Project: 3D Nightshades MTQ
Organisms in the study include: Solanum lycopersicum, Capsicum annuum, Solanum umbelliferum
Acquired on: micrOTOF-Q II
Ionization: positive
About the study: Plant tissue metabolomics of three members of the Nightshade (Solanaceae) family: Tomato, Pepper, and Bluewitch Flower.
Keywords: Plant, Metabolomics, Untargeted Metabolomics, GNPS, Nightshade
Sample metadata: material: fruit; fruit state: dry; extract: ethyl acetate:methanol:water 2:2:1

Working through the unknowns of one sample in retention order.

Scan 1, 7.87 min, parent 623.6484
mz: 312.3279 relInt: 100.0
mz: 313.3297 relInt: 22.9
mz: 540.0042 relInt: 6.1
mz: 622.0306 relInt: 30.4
Best ion formula, uncertain: C40H83N2O2+.

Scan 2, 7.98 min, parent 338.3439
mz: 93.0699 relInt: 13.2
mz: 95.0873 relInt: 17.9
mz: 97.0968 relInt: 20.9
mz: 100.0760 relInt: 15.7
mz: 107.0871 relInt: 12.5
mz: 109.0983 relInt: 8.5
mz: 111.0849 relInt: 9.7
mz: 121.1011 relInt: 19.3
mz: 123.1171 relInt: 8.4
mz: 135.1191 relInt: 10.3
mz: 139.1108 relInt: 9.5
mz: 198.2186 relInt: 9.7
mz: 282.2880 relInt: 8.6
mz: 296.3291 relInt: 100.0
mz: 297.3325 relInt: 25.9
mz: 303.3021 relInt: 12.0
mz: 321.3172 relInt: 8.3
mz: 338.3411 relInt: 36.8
A weak lead: FA 22:1 amide, C22H43NO, [M+H]+. A better scan would help confirm this.

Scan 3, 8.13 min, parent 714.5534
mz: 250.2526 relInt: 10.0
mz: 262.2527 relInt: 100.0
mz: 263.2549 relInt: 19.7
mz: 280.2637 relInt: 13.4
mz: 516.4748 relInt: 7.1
A weak lead: HexCer 34:2;O3, C40H75NO9, [M+H]+.

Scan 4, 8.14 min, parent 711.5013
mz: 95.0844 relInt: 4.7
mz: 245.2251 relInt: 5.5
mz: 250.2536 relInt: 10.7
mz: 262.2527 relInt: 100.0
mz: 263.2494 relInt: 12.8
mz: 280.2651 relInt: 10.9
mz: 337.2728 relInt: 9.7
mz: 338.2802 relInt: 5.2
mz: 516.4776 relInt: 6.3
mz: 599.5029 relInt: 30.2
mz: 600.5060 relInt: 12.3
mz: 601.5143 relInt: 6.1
Best ion formula, uncertain: C40H72O8P+. A better scan would help confirm this. Some main peaks are unassigned, so the spectrum may be mixed.

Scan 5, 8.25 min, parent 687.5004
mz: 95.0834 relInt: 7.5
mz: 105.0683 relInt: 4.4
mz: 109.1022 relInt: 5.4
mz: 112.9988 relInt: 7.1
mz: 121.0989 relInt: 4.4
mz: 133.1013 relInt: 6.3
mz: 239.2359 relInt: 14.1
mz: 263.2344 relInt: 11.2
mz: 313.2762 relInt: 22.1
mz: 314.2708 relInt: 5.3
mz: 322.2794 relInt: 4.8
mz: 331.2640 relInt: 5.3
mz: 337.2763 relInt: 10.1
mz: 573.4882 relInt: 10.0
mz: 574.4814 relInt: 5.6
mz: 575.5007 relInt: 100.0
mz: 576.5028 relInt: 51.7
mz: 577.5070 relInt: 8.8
[M+H]+ of C38H71O8P; a weak lead is CCCCCC=CCC=CCCCCCCCC(=O)OC(COC(=O)CCCCCCCCCCCCCCC)COP(=O)(O)OC or something close to it. Likely class: Glycerophospholipids.
Possible structures for C38H71O8P [M+H]+ (probability): CCCCCC=CCC=CCCCCCCCC(=O)OC(COC(=O)CCCCCCCCCCCCCCC)COP(=O)(O)OC (0.60); CCCCCC=CCC=CCCCCCCCC(=O)OCC(COP(=O)(O)OC)OC(=O)CCCCCCCCCCCCCCC (in silico) (0.04); not listed (0.36)
